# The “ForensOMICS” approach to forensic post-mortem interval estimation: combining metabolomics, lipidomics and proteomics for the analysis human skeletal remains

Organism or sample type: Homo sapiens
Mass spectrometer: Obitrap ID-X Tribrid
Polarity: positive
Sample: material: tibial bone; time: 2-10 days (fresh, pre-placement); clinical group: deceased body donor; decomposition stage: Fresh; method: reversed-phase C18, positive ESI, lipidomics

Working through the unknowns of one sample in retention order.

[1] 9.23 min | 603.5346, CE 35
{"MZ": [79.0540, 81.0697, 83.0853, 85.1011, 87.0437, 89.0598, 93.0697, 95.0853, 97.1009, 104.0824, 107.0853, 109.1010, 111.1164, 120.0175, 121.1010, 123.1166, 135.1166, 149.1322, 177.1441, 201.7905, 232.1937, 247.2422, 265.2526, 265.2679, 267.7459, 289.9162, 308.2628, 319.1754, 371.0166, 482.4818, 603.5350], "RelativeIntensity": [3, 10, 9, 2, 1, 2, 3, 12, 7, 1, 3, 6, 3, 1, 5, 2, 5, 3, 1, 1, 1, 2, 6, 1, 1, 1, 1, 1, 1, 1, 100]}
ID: Ion formula probably C39H71O4+. The call may need more than this one scan.

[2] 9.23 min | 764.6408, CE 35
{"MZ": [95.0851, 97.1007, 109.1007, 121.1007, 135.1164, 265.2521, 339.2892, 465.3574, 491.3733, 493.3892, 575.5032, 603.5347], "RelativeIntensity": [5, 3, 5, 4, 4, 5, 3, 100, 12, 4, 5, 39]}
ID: Ion formula probably C46H86NO7+.

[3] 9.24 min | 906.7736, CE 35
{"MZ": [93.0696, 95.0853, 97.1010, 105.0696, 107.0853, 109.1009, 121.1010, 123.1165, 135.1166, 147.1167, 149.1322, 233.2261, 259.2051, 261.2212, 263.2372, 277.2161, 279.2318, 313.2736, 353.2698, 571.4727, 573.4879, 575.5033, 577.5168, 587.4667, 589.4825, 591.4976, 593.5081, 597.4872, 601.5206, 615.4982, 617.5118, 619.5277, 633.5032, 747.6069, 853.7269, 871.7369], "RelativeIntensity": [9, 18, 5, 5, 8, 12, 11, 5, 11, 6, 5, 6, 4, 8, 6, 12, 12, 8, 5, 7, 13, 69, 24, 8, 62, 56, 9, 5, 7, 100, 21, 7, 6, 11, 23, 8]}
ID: Ion formula probably C55H104NO8+. Likely class: Glycerolipids.

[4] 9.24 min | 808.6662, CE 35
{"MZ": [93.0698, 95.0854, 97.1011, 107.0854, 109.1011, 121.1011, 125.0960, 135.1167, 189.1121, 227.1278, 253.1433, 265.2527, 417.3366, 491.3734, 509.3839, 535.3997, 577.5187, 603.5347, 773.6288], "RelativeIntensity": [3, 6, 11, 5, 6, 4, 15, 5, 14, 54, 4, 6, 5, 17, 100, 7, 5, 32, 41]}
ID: Assigned ions: 509.3839 C30H53O6+, 227.1278 C12H19O4+. Ion formula probably C48H90NO8+.

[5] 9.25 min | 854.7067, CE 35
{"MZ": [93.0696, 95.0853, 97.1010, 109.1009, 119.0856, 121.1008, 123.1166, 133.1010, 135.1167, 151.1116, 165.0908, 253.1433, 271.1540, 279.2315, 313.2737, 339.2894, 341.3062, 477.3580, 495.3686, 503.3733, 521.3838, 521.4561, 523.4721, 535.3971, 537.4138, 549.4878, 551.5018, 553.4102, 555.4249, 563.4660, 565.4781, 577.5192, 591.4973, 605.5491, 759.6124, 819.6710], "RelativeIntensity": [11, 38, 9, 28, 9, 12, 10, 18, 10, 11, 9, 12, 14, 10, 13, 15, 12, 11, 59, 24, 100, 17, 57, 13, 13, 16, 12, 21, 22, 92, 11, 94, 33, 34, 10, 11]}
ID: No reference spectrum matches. Formula: undetermined. Low-mass fragments fit 151.1116 C10H15O+, 135.1167 C10H15+, 123.1166 C9H15+, 121.1008 C9H13+, 109.1009 C8H13+, 97.1010 C7H13+, 95.0853 C7H11+, 93.0696 C7H9+. The spectrum may be mixed.

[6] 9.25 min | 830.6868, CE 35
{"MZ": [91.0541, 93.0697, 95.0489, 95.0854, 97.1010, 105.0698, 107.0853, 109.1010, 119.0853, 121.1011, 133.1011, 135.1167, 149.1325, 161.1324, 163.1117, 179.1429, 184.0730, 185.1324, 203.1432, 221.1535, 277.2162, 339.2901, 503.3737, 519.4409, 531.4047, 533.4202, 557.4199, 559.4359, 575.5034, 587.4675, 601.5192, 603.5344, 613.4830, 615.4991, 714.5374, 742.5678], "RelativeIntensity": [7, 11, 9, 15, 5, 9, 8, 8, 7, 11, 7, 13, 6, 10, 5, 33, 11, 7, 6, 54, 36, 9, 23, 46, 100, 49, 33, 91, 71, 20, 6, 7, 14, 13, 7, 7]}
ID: Ion C51H92NO7+, likely [M+NH4]+ of C51H88O7; structure open. Likely class: Glycerolipids.

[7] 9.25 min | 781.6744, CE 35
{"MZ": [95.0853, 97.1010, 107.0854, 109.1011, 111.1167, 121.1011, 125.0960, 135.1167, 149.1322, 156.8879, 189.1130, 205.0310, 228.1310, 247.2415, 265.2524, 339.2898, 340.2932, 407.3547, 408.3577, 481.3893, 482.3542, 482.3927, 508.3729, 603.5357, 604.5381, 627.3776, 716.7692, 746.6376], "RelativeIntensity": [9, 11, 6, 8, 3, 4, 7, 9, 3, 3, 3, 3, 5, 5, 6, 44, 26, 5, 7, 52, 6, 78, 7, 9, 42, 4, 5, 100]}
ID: Ion C47H90NO7+, likely [M+NH4]+ of C47H86O7; structure open. Likely class: Glycerolipids. What was isolated is the M+1 isotope of that ion.

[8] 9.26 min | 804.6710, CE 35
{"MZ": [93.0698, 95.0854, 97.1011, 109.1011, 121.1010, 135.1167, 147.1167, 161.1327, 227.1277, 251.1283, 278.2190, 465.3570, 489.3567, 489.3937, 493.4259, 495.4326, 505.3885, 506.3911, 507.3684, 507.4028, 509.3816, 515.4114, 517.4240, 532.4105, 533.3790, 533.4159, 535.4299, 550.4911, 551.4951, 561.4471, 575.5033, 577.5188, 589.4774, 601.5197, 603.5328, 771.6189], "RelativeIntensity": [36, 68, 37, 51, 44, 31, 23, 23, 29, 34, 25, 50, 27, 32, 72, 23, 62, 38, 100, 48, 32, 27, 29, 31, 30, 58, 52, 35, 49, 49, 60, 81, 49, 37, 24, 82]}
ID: Ion formula probably C49H90NO7+.

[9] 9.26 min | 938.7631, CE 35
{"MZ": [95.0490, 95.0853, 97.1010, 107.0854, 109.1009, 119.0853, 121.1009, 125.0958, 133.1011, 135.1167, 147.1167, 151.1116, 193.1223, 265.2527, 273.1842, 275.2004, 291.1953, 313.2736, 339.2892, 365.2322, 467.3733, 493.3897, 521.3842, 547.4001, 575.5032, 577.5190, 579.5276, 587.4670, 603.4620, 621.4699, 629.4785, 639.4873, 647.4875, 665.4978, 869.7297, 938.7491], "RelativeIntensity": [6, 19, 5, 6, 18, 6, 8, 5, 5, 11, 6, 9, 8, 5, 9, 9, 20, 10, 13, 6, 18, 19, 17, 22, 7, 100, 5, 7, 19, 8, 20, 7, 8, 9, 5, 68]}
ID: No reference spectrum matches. Formula: undetermined. Low-mass fragments fit 151.1116 C10H15O+, 147.1167 C11H15+, 135.1167 C10H15+, 121.1009 C9H13+, 119.0853 C9H11+, 109.1009 C8H13+, 107.0854 C8H11+, 95.0853 C7H11+.

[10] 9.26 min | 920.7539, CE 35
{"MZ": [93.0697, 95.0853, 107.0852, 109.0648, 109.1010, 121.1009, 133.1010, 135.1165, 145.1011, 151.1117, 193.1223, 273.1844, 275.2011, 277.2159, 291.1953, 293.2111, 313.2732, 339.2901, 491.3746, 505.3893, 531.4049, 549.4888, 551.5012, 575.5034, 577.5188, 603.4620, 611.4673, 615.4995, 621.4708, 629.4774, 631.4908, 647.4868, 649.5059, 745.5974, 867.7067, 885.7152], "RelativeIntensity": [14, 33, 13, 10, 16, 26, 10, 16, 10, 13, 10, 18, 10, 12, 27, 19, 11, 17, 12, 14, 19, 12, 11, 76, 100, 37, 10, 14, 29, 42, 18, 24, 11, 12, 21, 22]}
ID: Ion formula probably C55H102NO9+.

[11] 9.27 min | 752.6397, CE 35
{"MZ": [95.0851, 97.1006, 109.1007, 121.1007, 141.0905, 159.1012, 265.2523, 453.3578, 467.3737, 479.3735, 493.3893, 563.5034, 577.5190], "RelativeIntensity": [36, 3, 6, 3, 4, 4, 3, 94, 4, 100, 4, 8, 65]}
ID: Peaks explained: 577.5190 C37H69O4+, 479.3735 C29H51O5+, 453.3578 C27H49O5+. Ion formula probably C45H86NO7+.

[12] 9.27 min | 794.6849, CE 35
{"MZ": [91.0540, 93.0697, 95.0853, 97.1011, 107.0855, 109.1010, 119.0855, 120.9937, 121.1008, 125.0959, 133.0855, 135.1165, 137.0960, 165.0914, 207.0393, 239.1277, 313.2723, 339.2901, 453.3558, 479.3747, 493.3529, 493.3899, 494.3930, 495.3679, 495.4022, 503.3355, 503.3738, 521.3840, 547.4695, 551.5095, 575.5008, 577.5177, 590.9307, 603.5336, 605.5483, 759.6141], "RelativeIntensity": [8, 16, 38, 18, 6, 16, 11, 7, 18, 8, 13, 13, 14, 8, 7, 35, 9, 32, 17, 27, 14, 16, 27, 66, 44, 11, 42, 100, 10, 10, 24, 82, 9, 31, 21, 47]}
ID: Ion formula probably C48H92NO7+. This scan alone may not settle the call.

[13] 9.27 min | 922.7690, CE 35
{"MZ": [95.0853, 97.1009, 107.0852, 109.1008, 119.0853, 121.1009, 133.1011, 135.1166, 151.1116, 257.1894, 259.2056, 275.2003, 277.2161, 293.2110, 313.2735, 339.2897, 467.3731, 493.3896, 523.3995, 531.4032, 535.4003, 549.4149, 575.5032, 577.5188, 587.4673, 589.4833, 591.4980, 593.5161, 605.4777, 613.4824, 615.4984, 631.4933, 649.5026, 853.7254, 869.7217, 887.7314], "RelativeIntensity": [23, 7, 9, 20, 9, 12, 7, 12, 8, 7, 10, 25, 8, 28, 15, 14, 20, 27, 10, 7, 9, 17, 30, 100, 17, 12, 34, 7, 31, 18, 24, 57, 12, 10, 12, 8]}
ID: Ion C55H104NO9+, likely [M+NH4]+ of C55H100O9; structure open. Likely class: Glycerolipids.

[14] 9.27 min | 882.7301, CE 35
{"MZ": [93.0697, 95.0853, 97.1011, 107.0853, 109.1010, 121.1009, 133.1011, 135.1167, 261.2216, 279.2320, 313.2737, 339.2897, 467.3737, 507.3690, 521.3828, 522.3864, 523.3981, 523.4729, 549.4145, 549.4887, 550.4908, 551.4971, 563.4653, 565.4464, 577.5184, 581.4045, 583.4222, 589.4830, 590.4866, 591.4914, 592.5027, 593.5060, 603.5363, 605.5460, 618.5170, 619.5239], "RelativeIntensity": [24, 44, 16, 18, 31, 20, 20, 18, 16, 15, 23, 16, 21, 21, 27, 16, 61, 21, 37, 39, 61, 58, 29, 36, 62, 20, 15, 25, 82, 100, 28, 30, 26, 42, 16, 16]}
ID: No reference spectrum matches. Formula: undetermined. Low-mass fragments fit 135.1167 C10H15+, 121.1009 C9H13+, 109.1010 C8H13+, 107.0853 C8H11+, 97.1011 C7H13+, 95.0853 C7H11+, 93.0697 C7H9+. The spectrum may be mixed.

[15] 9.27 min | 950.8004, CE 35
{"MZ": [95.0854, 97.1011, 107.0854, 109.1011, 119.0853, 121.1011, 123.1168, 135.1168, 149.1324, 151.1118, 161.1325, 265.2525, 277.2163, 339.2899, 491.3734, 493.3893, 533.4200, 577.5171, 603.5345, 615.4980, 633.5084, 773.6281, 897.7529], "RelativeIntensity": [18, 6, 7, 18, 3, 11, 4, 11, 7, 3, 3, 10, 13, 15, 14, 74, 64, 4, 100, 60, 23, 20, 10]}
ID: Fragments: 603.5345 C39H71O4+, 533.4200 C33H57O5+, 493.3893 C30H53O5+. Ion formula probably C57H108NO9+.

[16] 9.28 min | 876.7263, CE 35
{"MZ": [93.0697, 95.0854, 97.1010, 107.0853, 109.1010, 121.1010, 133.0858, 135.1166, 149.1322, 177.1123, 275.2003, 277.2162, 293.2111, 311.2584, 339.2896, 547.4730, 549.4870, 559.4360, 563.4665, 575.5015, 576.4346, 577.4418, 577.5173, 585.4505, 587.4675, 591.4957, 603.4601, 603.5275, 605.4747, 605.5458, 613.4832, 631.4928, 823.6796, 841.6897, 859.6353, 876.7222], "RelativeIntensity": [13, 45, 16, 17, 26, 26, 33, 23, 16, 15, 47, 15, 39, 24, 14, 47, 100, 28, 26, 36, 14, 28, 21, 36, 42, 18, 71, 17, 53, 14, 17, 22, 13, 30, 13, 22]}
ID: Ion formula probably C53H98NO8+.
